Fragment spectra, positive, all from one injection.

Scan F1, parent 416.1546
243.1016 | 24 (C15H15O3+)
245.0817 | 18
271.0972 | 37 (C16H15O4+)
273.1137 | 23
289.1074 | 39 (C16H17O5+)
291.1222 | 20 (C16H19O5+)
299.0919 | 37 (C17H15O5+)
307.1169 | 19
317.0655 | 18 (C16H13O7+ loss of C2H13NO3)
317.1024 | 55 (C17H17O6+ loss of CH9NO4)
335.0757 | 35 (C16H15O8+ loss of C2H11NO2)
335.1132 | 50 (C17H19O7+ loss of CH7NO3)
345.0971 | 42 (C18H17O7+ loss of H9NO3)
345.1337 | 18
353.0845 | 24
353.1231 | 25 (C17H21O8+ loss of CH5NO2)
363.0700 | 25
363.1080 | 88 (C18H19O8+ loss of 2 H2O + NH3)
363.1451 | 18
381.0803 | 35
381.1208 | 100
399.1332 | 31
-> C18H26NO10+; most likely C18H22O10 as [M+NH4]+. No structure assigned. Retention time: 2.1 min.

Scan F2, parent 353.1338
95.0498 | 10 (C6H7O+)
124.0759 | 10 (C7H10NO+)
164.0711 | 12 (C9H10NO2+)
185.0963 | 11 (C13H13O+)
201.0915 | 10 (C13H13O2+)
215.1069 | 12 (C14H15O2+)
243.1028 | 9 (C15H15O3+)
246.1136 | 11 (C14H16NO3+)
271.1004 | 11
275.1005 | 10 (C11H17NO7+•)
289.1168 | 22 (C12H19NO7+•)
290.1028 | 12 (C15H16NO5+ loss of CH5NO2)
291.1332 | 13
293.1123 | 11
307.1280 | 24
317.1121 | 36
318.0991 | 13
335.0828 | 13
335.1234 | 100 (C16H19N2O6+ loss of H2O)
335.1603 | 19
336.1077 | 22 (C16H18NO7+ loss of NH3)
353.1331 | 96 (C16H21N2O7+ precursor)
-> Ion formula probably C16H21N2O7+. Retention time: 2.1 min.

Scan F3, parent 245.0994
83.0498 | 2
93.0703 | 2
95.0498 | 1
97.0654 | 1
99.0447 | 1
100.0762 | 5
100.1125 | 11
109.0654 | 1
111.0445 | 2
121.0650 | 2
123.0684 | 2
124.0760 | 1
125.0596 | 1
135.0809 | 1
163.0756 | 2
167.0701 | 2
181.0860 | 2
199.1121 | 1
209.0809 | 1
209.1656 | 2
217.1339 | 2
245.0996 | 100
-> Ion formula C9H18NaO6+; adduct and structure open. Another ion of the same compound would help confirm this. Retention time: 2.1 min.

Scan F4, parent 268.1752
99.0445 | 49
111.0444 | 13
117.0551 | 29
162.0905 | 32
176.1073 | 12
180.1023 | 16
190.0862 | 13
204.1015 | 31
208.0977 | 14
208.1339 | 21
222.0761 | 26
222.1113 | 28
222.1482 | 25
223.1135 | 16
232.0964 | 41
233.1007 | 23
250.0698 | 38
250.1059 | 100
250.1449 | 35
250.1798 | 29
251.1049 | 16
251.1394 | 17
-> Ion formula probably C11H26NO6+. The call may need more than this one scan. Retention time: 2.2 min.

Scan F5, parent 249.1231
91.0546 | 2 (C7H7+)
93.0704 | 1 (C7H9+)
105.0704 | 1 (C8H9+)
119.0496 | 2 (C8H7O+)
119.0859 | 1 (C9H11+)
121.0650 | 2 (C8H9O+)
123.0806 | 1 (C8H11O+)
131.0493 | 20 (C9H7O+)
149.0598 | 2 (C9H9O2+)
167.0704 | 2 (C9H11O3+ loss of C4H6N2)
175.0754 | 1 (C11H11O2+ loss of C2H6N2O)
176.1069 | 1 (C11H14NO+ loss of C2H3NO2)
181.0858 | 2 (C10H13O3+ loss of C3H4N2)
189.1031 | 1 (C11H13N2O+ loss of C2H4O2)
203.1190 | 4 (C12H15N2O+ loss of CH2O2)
204.1017 | 2 (C12H14NO2+ loss of CH3NO)
204.1231 | 1
205.1341 | 1 (C12H17N2O+ loss of CO2)
231.0790 | 3
231.1140 | 11 (C13H15N2O2+ loss of H2O)
231.1492 | 12
249.1240 | 100 (C13H17N2O3+ precursor)
-> C13H17N2O3+; most likely C13H16N2O3 as [M+H]+. No structure assigned. Retention time: 2.2 min.

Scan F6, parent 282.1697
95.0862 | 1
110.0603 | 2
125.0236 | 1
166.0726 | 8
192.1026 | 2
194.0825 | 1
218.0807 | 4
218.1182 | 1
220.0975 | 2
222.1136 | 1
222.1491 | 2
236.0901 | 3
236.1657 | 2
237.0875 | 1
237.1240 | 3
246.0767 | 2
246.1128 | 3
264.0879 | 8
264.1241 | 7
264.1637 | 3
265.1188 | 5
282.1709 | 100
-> Ion formula probably C15H24NO4+. A better scan would help confirm this. Retention time: 2.2 min.

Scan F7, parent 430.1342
213.0917 | 28 (C14H13O2+)
241.0857 | 25 (C15H13O3+)
243.1017 | 25 (C15H15O3+)
245.0814 | 24 (C14H13O4+)
259.0965 | 32 (C15H15O4+)
285.0758 | 41 (C16H13O5+)
285.1122 | 35 (C17H17O4+)
303.0862 | 45 (C16H15O6+)
303.1233 | 37 (C17H19O5+)
313.1064 | 34
331.0809 | 51 (C17H15O7+ loss of CH9NO4)
331.1182 | 64
341.1027 | 22
349.0916 | 76 (C17H17O8+ loss of CH7NO3)
349.1288 | 53
359.1122 | 58
367.1017 | 55
377.0865 | 78 (C18H17O9+ loss of 2 H2O + NH3)
377.1236 | 77
395.0898 | 100
395.1352 | 63
413.1001 | 37
-> C18H24NO11+; most likely C18H20O11 as [M+NH4]+. No structure assigned. Retention time: 2.2 min.

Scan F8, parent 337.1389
145.1018 | 2 (C11H13+)
157.1020 | 3 (C12H13+)
161.0965 | 2 (C11H13O+)
185.0963 | 2 (C13H13O+)
217.0866 | 2 (C13H13O3+)
227.1069 | 2 (C15H15O2+)
247.1067 | 3
259.1067 | 2
273.1207 | 5 (C12H19NO6+•)
274.1049 | 3
275.1386 | 4 (C15H19N2O3+ loss of CH2O3)
277.1181 | 4 (C14H17N2O4+ loss of C2H4O2)
283.1060 | 3
291.1331 | 7
293.1497 | 3 (C15H21N2O4+ loss of CO2)
301.1178 | 11 (C16H17N2O4+ loss of 2 H2O)
302.1013 | 2
319.0927 | 4
319.1288 | 38 (C16H19N2O5+ loss of H2O)
319.1660 | 3
320.1169 | 4
337.1399 | 100 (C16H21N2O6+ precursor)
-> C16H21N2O6+; most likely C16H20N2O6 as [M+H]+. No structure assigned. Retention time: 2.3 min.

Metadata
Source given for the study: environmental samples
Instrument: Q Exactive
Material: seawater dissolved organic matter
Method: C18 reverse phase, Q Exactive
Depth (m): 10
Setting: reef
Extract: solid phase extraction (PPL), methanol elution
Data set: DOM samples from Aruba 2019
Tags: dissolved organic matter
Repository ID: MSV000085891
